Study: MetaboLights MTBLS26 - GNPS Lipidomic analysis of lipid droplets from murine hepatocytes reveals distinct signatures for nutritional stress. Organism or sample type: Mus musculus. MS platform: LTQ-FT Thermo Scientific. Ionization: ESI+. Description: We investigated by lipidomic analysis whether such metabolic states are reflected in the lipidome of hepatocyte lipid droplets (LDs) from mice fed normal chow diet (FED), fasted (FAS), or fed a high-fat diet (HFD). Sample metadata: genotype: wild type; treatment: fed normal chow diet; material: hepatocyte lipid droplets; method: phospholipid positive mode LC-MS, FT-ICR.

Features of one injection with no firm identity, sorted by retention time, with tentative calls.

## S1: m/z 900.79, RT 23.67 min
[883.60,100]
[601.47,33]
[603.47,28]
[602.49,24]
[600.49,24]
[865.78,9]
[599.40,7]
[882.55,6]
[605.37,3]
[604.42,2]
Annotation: Best ion formula, uncertain: C57H104NO6+. The selected precursor is its M+2 isotope peak.

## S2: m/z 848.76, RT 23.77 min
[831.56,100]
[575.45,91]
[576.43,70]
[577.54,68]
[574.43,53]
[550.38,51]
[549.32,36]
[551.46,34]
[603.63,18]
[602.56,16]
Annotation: Best ion formula, uncertain: C53H100NO6+. The selected precursor is its M+2 isotope peak.

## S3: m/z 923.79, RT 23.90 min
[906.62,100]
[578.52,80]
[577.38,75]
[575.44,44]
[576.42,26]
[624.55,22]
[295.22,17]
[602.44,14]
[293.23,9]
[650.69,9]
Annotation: Best ion formula, uncertain: C59H104NO6+. The selected precursor is its M+1 isotope peak.

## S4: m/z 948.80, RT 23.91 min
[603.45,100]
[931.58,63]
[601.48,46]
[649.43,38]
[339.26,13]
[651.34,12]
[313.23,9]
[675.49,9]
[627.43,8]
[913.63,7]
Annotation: Best ion formula, uncertain: C61H106NO6+. Estimated probability 0.74.

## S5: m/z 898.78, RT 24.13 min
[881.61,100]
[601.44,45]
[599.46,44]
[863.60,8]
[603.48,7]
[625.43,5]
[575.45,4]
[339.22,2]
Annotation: Best ion formula, uncertain: C57H104NO6+.

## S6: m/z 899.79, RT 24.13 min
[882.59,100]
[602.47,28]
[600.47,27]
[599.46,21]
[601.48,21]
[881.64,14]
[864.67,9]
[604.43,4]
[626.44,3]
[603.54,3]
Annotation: Best ion formula, uncertain: C57H104NO6+. The selected precursor is its M+1 isotope peak.

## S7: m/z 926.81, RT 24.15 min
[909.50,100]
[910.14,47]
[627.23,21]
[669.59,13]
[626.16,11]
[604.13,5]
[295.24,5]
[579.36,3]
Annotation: Best ion formula, uncertain: C59H108NO6+. A better scan would help confirm this.

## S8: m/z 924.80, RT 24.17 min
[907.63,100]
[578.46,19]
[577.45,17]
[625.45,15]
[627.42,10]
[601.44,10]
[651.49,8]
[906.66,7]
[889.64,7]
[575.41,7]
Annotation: Best ion formula, uncertain: C59H106NO6+. A better scan would help confirm this.

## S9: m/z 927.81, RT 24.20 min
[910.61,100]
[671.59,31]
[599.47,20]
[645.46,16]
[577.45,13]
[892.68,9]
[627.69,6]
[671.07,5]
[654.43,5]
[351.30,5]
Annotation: Best ion formula, uncertain: C59H108NO6+. The selected precursor is its M+1 isotope peak.

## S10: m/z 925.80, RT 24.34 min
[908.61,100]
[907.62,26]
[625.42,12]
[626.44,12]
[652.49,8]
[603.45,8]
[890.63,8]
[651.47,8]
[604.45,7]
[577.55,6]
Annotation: Best ion formula, uncertain: C59H106NO6+. The selected precursor is its M+1 isotope peak.

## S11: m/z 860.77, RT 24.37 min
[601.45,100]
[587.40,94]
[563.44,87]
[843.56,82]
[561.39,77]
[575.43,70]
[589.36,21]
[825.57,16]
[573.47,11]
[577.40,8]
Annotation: Best ion formula, uncertain: C54H102NO6+. A better scan would help confirm this.

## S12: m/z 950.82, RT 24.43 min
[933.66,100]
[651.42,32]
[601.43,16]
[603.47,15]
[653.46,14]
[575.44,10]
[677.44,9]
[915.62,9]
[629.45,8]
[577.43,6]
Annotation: Best ion formula, uncertain: C61H108NO6+.

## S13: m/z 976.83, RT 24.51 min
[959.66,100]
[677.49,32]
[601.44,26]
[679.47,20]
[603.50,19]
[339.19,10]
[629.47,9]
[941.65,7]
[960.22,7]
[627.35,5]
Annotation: Best ion formula, uncertain: C63H110NO6+.

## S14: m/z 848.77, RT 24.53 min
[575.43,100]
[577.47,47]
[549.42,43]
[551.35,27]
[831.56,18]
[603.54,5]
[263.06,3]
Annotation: Best ion formula, uncertain: C53H102NO6+. A better scan would help confirm this.

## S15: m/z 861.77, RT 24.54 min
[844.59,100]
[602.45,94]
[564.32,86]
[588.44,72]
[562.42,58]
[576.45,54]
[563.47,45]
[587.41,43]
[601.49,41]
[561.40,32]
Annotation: Best ion formula, uncertain: C54H102NO6+. The selected precursor is its M+1 isotope peak.
